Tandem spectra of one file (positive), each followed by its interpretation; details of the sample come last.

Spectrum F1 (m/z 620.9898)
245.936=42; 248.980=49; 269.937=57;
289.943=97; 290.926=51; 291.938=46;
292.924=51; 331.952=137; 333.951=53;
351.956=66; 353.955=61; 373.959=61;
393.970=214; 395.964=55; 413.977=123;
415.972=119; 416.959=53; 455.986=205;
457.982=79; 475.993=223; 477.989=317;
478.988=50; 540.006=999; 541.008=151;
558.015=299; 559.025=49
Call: Reads as inorganic or metal-containing ion. Confidence 0.80. It comes off at 210 s.

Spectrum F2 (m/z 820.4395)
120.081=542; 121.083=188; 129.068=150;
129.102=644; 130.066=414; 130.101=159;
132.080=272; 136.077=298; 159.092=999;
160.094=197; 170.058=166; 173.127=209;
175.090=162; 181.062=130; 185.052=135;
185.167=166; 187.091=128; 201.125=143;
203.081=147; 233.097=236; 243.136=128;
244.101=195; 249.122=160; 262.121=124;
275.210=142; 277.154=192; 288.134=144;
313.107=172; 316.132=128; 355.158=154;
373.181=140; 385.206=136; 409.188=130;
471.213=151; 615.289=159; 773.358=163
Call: Fragments with one fitting formula: 132.080 C9H10N+, 130.066 C9H8N+. Often a marker: 130.066 (indole methylene); isomers are possible. It comes off at 357 s.

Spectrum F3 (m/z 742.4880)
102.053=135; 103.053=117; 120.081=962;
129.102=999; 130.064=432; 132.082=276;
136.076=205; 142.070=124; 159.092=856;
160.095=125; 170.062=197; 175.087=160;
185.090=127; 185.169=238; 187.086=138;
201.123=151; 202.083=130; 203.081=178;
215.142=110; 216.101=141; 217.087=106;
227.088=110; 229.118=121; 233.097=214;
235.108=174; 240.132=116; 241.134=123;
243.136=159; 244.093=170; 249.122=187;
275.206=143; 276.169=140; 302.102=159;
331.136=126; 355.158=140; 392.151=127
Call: Fragments with one fitting formula: 136.076 C8H10NO+. Often a marker: 136.076 (tyrosine immonium); isomers are possible. It comes off at 360 s.

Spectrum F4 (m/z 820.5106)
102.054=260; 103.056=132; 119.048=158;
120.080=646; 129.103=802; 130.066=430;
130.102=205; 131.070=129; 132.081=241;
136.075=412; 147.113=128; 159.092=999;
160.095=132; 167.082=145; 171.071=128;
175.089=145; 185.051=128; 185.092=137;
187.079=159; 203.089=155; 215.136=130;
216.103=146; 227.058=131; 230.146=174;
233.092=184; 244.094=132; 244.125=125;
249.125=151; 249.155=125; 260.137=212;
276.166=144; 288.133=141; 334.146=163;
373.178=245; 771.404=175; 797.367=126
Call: Fragments with one fitting formula: 132.081 C9H10N+, 102.054 C4H8NO2+. It comes off at 360 s.

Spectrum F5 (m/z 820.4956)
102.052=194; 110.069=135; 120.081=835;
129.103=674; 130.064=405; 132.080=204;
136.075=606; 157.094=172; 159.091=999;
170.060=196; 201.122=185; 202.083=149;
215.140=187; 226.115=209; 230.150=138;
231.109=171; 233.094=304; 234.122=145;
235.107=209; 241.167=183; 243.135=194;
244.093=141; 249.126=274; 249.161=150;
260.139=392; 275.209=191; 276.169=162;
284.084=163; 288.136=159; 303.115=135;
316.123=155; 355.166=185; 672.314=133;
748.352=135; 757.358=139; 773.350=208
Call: No annotation. It comes off at 362 s.

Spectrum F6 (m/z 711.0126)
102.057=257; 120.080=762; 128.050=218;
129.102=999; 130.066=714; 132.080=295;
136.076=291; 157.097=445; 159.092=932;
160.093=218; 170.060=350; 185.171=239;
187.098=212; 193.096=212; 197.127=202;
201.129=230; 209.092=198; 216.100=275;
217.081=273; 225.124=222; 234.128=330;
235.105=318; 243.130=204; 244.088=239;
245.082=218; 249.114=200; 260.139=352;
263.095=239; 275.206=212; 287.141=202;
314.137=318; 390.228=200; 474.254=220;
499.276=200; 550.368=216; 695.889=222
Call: Fragments with one fitting formula: 136.076 C8H10NO+, 132.080 C9H10N+, 130.066 C9H8N+, 128.050 C9H6N+. Often a marker: 136.076 (tyrosine immonium), 130.066 (indole methylene); isomers are possible. It comes off at 366 s.

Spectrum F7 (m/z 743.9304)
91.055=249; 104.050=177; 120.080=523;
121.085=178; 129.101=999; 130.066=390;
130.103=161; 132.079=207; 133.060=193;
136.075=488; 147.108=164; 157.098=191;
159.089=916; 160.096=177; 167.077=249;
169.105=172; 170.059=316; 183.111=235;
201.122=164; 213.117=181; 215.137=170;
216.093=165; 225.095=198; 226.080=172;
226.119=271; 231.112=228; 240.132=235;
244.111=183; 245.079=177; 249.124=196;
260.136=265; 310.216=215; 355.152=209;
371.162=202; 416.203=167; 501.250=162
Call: Fragments with one fitting formula: 130.066 C9H8N+. Often a marker: 130.066 (indole methylene); isomers are possible. It comes off at 367 s.

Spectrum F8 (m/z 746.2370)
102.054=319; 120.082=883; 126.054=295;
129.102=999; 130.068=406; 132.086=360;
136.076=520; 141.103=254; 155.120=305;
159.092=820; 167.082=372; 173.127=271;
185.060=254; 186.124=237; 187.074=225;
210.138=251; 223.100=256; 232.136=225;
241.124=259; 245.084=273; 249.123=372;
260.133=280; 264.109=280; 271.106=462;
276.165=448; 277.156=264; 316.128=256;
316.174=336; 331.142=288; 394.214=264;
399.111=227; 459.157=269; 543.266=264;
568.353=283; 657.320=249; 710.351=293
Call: Fragments with one fitting formula: 141.103 C7H13N2O+, 136.076 C8H10NO+, 102.054 C4H8NO2+. Often a marker: 136.076 (tyrosine immonium); isomers are possible. It comes off at 368 s.

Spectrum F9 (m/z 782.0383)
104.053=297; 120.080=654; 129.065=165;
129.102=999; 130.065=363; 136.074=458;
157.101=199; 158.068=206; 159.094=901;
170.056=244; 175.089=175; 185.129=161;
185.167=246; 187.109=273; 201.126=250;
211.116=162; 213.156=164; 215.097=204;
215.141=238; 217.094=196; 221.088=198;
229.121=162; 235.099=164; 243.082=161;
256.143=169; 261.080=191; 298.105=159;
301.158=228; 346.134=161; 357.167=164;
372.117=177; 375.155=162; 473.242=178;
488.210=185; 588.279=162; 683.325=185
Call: Fragments with one fitting formula: 157.101 C12H13+, 130.065 C9H8N+. Often a marker: 130.065 (indole methylene); isomers are possible. It comes off at 371 s.

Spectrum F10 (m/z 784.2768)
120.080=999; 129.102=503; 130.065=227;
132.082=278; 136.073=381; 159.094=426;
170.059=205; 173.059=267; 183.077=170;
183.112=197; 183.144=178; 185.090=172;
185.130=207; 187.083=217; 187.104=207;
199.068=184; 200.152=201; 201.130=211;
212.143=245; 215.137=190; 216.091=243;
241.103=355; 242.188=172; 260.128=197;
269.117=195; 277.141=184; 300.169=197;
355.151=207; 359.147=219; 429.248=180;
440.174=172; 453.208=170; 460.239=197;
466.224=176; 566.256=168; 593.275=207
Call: Fragments with one fitting formula: 130.065 C9H8N+. Often a marker: 130.065 (indole methylene); isomers are possible. It comes off at 386 s.

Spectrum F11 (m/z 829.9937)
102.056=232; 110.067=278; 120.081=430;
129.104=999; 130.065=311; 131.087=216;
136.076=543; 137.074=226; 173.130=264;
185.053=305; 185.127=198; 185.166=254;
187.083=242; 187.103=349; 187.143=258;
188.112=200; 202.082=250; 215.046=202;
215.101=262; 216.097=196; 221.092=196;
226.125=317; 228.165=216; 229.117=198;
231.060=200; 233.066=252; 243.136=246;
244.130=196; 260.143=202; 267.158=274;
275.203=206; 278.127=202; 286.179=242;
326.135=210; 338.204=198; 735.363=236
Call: Fragments with one fitting formula: 136.076 C8H10NO+, 130.065 C9H8N+, 102.056 C4H8NO2+. Often a marker: 136.076 (tyrosine immonium), 130.065 (indole methylene); isomers are possible. It comes off at 389 s.

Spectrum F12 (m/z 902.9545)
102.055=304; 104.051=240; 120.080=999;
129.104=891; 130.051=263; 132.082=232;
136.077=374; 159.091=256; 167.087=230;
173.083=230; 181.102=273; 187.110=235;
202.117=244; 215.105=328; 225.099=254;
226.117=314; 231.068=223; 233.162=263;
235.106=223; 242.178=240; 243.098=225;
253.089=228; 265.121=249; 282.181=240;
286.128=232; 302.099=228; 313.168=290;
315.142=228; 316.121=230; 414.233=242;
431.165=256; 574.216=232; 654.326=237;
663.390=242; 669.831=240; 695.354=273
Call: Fragments with one fitting formula: 102.055 C4H8NO2+. It comes off at 391 s.

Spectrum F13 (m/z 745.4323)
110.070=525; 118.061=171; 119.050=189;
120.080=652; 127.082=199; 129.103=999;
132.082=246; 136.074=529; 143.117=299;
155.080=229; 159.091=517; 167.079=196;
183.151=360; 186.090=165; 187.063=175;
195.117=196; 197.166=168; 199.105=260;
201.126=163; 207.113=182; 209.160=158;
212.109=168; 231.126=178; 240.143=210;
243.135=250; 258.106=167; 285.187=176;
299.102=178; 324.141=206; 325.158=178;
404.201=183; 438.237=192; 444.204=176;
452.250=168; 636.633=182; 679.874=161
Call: Fragments with one fitting formula: 132.082 C9H10N+. It comes off at 392 s.

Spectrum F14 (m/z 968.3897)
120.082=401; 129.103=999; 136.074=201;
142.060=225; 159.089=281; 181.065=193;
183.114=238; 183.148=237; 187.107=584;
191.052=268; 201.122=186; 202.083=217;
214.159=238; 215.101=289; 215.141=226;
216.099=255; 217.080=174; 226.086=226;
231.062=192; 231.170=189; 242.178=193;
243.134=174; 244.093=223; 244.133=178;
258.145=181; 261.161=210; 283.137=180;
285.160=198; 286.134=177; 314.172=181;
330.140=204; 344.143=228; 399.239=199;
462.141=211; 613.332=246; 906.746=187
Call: No confident match or formula. It comes off at 393 s.

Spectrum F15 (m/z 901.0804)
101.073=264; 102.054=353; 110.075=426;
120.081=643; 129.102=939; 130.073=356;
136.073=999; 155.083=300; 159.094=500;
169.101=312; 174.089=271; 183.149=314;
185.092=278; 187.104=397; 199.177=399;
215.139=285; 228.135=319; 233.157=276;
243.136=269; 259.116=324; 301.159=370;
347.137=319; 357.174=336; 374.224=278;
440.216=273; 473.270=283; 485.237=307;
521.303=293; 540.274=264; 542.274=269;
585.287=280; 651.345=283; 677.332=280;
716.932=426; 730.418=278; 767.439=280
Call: Fragments with one fitting formula: 169.101 C13H13+, 102.054 C4H8NO2+. It comes off at 396 s.

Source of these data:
Mass spectrometer: maXis
Study design: Human gastrointestinal mucosal biopsies and stool were profiled by untargeted LC-MS metabolomics. Aqueous and organic extraction fractions were measured separately.
This injection: method: aqueous extract, maXis; run type: blank
Study: Human dataset
